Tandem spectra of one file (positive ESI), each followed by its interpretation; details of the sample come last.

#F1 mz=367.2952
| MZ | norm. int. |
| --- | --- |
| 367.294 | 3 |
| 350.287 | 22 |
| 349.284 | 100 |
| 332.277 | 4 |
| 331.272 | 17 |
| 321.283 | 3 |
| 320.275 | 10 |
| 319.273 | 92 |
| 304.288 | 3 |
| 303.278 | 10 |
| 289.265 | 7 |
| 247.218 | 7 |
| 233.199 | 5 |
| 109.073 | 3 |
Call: Tentative composition C21H39N2O3+. Confidence 0.52. Retention time: 5.5 min.
Annotated peaks: 233.199 = C15H25N2+ | 303.278 = C20H35N2+ (CH2O2 + H2O lost) | 319.273 = C20H35N2O+ (CH4O2 lost) | 331.272 = C21H35N2O+ (2 H2O lost) | 349.284 = C21H37N2O2+ (H2O lost) | 367.294 = C21H39N2O3+ (precursor)

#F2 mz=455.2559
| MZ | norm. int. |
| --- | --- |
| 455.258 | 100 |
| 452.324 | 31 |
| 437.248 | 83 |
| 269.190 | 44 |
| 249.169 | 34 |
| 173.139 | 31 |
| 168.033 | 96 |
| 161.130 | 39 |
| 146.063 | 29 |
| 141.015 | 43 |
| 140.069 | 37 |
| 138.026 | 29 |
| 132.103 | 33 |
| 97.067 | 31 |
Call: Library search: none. Tentative formulas, best first: C23H39N2O5S+ (score 0.32, explains 77%). By mass alone: 132.103 C6H14NO2+. Retention time: 4.3 min.

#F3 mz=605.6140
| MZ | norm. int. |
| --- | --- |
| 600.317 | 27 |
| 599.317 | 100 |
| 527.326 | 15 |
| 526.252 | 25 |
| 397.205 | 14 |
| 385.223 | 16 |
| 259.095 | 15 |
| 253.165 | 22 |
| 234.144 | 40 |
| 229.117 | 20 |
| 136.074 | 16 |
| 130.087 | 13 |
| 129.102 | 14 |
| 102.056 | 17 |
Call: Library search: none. No confident formula. By mass alone: 130.087 C6H12NO2+, 102.056 C4H8NO2+. Retention time: 3.5 min.

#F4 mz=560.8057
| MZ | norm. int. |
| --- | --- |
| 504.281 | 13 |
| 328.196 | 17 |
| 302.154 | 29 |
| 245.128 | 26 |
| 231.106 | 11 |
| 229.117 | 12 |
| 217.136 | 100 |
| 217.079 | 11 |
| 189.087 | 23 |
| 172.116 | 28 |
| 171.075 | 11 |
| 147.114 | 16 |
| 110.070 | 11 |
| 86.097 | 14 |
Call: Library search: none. No confident formula. By mass alone: 86.097 C5H12N+. Retention time: 3.1 min.

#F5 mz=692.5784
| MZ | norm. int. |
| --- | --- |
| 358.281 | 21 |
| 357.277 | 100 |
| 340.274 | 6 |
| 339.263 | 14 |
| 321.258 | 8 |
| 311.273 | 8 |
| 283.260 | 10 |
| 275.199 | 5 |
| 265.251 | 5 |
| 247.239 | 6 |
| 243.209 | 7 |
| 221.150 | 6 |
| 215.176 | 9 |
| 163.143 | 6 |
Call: Likely formula C42H74O6 ([M+NH4]+, ion C42H78NO6+). Confidence 0.73. Retention time: 9.6 min.
Ranked candidates for C42H74O6 [M+NH4]+: CCCCCCC(O)CCCCCCCCCCC(=O)OC1CCC2(C)C(C1)CC(O)C1C2CCC2(C)C(C(C)CCC(=O)O)CCC12 (in silico): 5% | CCCCCCC(O)CCCCCCCCCCC(=O)OC1CCC2(C)C(CCC3C2CC(O)C2(C)C(C(C)CCC(=O)O)CCC32)C1 (in silico): 5% | none of these: 90%
Annotated peaks: 215.176 = C16H23+ | 243.209 = C18H27+ | 247.239 = C18H31+ | 265.251 = C18H33O+ | 275.199 = C18H27O2+ | 283.260 = C18H35O2+ | 311.273 = C23H35+ | 321.258 = C24H33+ | 357.277 = C24H37O2+

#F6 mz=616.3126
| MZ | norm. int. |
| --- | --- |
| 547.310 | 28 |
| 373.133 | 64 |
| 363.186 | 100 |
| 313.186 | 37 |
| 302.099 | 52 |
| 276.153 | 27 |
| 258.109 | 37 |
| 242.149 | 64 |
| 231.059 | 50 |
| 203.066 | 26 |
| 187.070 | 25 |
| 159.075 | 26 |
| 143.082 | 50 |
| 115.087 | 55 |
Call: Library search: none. No confident formula. By mass alone: 115.087 C5H11N2O+. Retention time: 2.9 min.

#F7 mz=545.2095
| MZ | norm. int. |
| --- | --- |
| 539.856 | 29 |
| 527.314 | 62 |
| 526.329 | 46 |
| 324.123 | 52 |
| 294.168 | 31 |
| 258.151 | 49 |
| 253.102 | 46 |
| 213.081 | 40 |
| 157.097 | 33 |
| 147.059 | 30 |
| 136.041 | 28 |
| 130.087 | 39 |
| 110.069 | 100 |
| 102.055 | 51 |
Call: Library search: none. No confident formula. By mass alone: 102.055 C4H8NO2+. Retention time: 4.0 min.

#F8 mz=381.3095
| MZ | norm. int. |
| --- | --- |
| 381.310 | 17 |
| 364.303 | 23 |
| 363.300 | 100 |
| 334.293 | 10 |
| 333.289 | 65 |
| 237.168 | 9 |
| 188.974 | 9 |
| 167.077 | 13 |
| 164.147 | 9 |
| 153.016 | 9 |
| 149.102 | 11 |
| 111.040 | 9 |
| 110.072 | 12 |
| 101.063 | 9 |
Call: Tentative composition C22H41N2O3+. Confidence 0.54. Retention time: 5.8 min.
Annotated peaks: 333.289 = C21H37N2O+ (CH4O2 lost) | 363.300 = C22H39N2O2+ (H2O lost) | 381.310 = C22H41N2O3+ (precursor)

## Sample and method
Sample origin: Mus musculus
Mass spectrometer: impact
Sample metadata: health: healthy; material: caecum tissue; extract: methanol-water (1:1); method: C18 RP-UHPLC, Bruker Maxis Impact, positive ESI
Title: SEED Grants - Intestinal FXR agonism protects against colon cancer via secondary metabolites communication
